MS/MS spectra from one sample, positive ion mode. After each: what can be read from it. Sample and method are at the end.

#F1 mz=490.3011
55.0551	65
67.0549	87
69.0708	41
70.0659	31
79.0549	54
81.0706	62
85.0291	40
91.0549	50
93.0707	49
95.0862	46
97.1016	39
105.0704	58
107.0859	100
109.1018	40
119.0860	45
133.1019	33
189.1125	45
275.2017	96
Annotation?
Fragment formulas: 107.0859 C8H11+, 81.0706 C6H9+, 67.0549 C5H7+, 55.0551 C4H7+. Tentative composition C24H44NO9+. Energy setting: 27.5.

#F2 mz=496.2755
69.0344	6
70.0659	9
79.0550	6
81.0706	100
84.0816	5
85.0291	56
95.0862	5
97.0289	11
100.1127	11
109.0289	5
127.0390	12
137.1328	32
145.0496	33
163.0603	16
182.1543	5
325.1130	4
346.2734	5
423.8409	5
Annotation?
Assigned ions: 163.0603 C6H11O5+, 145.0496 C6H9O4+, 137.1328 C10H17+, 127.0390 C6H7O3+, 85.0291 C4H5O2+, 81.0706 C6H9+. [M+NH4]+ of C22H38O11; a weak lead is Jasminoside N, CC(C)=CCCC(C)=CCOC1OC(COC2OC(CO)C(O)C(O)C2O)C(O)C(O)C1O or something close to it. Energy setting: 27.5.
Candidates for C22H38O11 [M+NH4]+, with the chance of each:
Jasminoside N, CC(C)=CCCC(C)=CCOC1OC(COC2OC(CO)C(O)C(O)C2O)C(O)C(O)C1O 0.12
C=CC(C)(CCC=C(C)C)OC1OC(CO)C(OC2OC(CO)C(O)C(O)C2O)C(O)C1O 0.09
CC(C)=CCCC(C)=CCOC1OC(CO)C(OC2OC(CO)C(O)C(O)C2O)C(O)C1O 0.06
C=CC(C)(CCC=C(C)C)OC1OC(COC2OC(CO)C(O)C(O)C2O)C(O)C(O)C1O (in silico) 0.03
none of these 0.70

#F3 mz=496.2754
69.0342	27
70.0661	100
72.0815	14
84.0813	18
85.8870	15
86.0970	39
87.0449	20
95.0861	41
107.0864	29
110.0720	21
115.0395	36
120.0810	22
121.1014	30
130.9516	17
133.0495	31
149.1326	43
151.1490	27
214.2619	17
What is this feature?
Low-mass fragments fit 149.1326 C11H17+, 95.0861 C7H11+, 86.0970 C5H12N+. Commonly read as 86.0970 (leucine or isoleucine immonium), though other structures fit. Energy setting: 27.5.

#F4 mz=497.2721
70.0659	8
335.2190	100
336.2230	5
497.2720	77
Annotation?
Losses from the precursor: C6H10O5 to 335.2190. Energy setting: 27.5.

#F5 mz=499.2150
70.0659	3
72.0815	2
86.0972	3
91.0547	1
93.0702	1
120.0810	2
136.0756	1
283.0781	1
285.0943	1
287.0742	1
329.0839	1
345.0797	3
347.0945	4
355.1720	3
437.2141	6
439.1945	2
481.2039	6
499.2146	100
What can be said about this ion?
Losses from the precursor: C2H4O2 to 439.1945. Low-mass fragments fit 120.0810 C8H10N+, 93.0702 C7H9+, 72.0815 C4H10N+. Commonly read as 120.0810 (phenylalanine immonium), though other structures fit. Energy setting: 27.5.

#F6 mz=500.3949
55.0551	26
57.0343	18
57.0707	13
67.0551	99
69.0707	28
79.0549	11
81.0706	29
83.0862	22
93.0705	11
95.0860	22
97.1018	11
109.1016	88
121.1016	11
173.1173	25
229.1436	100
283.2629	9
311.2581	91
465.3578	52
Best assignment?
Losses from the precursor: H2O + NH3 to 465.3578. Main product ions: 229.1436 C12H21O4+, 67.0551 C5H7+. C28H54NO6+; most likely C28H50O6 as [M+NH4]+. No structure assigned. Energy setting: 27.5.

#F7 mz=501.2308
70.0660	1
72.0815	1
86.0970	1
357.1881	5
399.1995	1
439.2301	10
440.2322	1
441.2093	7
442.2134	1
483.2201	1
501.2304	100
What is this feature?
Losses from the precursor: C2H4O2 to 441.2093. Low-mass fragments fit 86.0970 C5H12N+. Candidate ion formulas, none certain: C19H37N2O13+ (83% of fragment height). Energy setting: 27.5.

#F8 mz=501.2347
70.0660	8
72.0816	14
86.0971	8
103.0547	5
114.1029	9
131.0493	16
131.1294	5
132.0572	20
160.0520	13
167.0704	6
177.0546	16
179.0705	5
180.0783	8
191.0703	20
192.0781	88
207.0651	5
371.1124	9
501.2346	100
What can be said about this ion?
Low-mass fragments fit 114.1029 C5H12N3+, 103.0547 C8H7+, 86.0971 C5H12N+. Candidate ion formulas, none certain: C25H33N4O7+ (90% of fragment height). Energy setting: 27.5.

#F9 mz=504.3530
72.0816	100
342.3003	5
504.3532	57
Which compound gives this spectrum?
Main product ions: 342.3003 C20H40NO3+, 72.0816 C4H10N+. Tentative composition C26H50NO8+. Energy setting: 27.5.

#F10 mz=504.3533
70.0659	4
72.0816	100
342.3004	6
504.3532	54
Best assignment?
Main product ions: 342.3004 C20H40NO3+, 72.0816 C4H10N+. Tentative composition C26H50NO8+. Energy setting: 27.5.

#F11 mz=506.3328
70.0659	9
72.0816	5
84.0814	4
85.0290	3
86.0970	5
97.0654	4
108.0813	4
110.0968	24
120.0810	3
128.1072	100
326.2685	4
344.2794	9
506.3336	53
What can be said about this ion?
Low-mass fragments fit 128.1072 C7H14NO+, 110.0968 C7H12N+. Candidate ion formulas, none certain: C25H48NO9+ (69% of fragment height). Energy setting: 27.5.

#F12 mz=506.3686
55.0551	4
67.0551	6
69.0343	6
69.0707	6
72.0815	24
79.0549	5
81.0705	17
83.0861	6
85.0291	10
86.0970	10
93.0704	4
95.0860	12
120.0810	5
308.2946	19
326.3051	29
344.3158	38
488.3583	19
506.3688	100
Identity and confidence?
Losses from the precursor: H2O to 488.3583, C6H10O5 to 344.3158, C6H12O6 to 326.3051. Main product ions: 488.3583 C26H50NO7+, 344.3158 C20H42NO3+, 326.3051 C20H40NO2+, 308.2946 C20H38NO+, 81.0705 C6H9+, 72.0815 C4H10N+. C26H52NO8+; most likely C26H51NO8 as [M+H]+. No structure assigned. Energy setting: 27.5.

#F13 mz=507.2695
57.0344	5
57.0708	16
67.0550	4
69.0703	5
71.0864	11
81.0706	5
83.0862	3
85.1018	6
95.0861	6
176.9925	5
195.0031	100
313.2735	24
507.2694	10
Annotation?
Main product ions: 313.2735 C19H37O3+, 195.0031 C3H9NaO6P+. Probably LPG 16:0, C22H45O9P, as [M+Na]+. Energy setting: 27.5.

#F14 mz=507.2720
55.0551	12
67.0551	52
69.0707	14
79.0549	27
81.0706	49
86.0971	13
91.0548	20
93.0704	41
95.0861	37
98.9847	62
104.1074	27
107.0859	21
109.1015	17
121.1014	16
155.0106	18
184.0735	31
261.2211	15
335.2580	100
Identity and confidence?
Low-mass fragments fit 95.0861 C7H11+, 93.0704 C7H9+, 81.0706 C6H9+. Energy setting: 27.5.

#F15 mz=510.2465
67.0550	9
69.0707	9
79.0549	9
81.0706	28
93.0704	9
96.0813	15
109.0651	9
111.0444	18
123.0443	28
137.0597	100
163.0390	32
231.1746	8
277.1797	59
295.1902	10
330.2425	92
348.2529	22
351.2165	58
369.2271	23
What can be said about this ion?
Losses from the precursor: C2H8NO4P to 369.2271. Low-mass fragments fit 123.0443 C7H7O2+, 111.0444 C6H7O2+, 81.0706 C6H9+. Candidate ion formulas, none certain: C27H37NNaO7+ (89% of fragment height). Energy setting: 27.5.

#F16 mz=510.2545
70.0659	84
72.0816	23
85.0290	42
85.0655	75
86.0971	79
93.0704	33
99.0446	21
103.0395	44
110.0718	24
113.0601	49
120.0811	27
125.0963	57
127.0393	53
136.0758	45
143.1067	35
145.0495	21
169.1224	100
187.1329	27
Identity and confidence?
Fragment formulas: 169.1224 C10H17O2+, 125.0963 C8H13O+, 85.0655 C5H9O+. Tentative composition C22H40NO12+. Energy setting: 27.5.

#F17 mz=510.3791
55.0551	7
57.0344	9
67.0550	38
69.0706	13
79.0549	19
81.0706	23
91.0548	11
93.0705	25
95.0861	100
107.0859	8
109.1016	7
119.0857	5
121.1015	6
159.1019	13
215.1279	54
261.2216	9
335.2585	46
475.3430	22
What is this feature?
Losses from the precursor: H2O + NH3 to 475.3430. Peaks explained: 335.2585 C21H35O3+, 215.1279 C11H19O4+, 95.0861 C7H11+, 93.0705 C7H9+, 81.0706 C6H9+, 67.0550 C5H7+. Tentative composition C29H52NO6+. Energy setting: 27.5.

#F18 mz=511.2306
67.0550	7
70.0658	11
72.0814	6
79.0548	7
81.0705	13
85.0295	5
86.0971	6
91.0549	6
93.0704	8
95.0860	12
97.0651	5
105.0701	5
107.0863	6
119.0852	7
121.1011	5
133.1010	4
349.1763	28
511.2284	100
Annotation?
Low-mass fragments fit 95.0860 C7H11+, 93.0704 C7H9+, 81.0705 C6H9+. Energy setting: 27.5.

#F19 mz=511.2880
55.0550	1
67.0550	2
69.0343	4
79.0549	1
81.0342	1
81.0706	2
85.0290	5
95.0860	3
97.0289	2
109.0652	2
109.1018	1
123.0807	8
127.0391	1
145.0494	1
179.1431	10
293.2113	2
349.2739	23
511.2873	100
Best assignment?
Low-mass fragments fit 123.0807 C8H11O+, 95.0860 C7H11+, 85.0290 C4H5O2+. Candidate ion formulas, none certain: C25H44NaO9+ (84% of fragment height). Energy setting: 27.5.

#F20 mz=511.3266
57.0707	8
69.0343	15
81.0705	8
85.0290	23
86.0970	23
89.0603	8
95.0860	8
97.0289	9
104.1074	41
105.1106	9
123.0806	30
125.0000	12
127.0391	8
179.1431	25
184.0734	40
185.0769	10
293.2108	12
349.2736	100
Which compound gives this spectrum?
Losses from the precursor: C6H10O5 to 349.2736. Low-mass fragments fit 123.0806 C8H11O+, 104.1074 C5H14NO+, 85.0290 C4H5O2+. Commonly read as 104.1074 (choline), though other structures fit. Energy setting: 27.5.

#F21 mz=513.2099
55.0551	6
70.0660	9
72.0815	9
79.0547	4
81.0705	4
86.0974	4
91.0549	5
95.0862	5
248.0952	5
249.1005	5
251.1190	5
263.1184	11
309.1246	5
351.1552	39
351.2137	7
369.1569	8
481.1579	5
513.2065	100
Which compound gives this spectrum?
Low-mass fragments fit 95.0862 C7H11+, 91.0549 C7H7+, 79.0547 C6H7+. Energy setting: 27.5.

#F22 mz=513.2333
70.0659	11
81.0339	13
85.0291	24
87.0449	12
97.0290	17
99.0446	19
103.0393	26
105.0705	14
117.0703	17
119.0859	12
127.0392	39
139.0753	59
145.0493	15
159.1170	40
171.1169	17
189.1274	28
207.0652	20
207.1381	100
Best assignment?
Losses from the precursor: C12H20O10 to 189.1274. Low-mass fragments fit 159.1170 C12H15+, 127.0392 C6H7O3+, 103.0393 C4H7O3+. Energy setting: 27.5.

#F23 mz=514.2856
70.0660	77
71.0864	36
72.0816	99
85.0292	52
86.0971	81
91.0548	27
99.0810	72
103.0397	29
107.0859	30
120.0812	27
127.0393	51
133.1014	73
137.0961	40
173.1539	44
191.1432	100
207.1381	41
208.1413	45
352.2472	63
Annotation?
Fragment formulas: 191.1432 C13H19O+, 133.1014 C10H13+. Tentative composition C22H44NO12+. Energy setting: 27.5.

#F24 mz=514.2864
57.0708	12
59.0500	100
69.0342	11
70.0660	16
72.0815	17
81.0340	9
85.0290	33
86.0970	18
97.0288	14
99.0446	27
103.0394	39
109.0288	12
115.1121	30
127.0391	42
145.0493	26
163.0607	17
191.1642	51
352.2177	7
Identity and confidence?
Assigned ions: 191.1642 C10H23O3+, 127.0391 C6H7O3+, 59.0500 C3H7O+. C22H44NO12+; most likely C22H40O12 as [M+NH4]+. No structure assigned. Energy setting: 27.5.
Candidates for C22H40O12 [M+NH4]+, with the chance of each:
CCCCCCCCCC(=O)OCC1OC(OC2(CO)OC(CO)C(O)C2O)C(O)C(O)C1O 0.18
CCCCCCCCCC(=O)OCC1(OC2OC(CO)C(O)C(O)C2O)OC(CO)C(O)C1O 0.15
CCCCCCCCCC(=O)OCC1OC(OC2OC(CO)C(O)C(O)C2O)C(O)C(O)C1O 0.11
CCCCCCCCCC(=O)OC1C(O)C(CO)OC1(CO)OC1OC(CO)C(O)C(O)C1O 0.04
none of these 0.52

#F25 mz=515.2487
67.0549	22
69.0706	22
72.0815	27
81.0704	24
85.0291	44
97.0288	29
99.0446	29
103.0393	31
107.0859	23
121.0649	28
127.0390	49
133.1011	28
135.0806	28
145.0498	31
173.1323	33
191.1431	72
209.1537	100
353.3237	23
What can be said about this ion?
Losses from the precursor: C12H20O10 to 191.1431. Low-mass fragments fit 173.1323 C13H17+, 127.0390 C6H7O3+, 85.0291 C4H5O2+. Energy setting: 27.5.
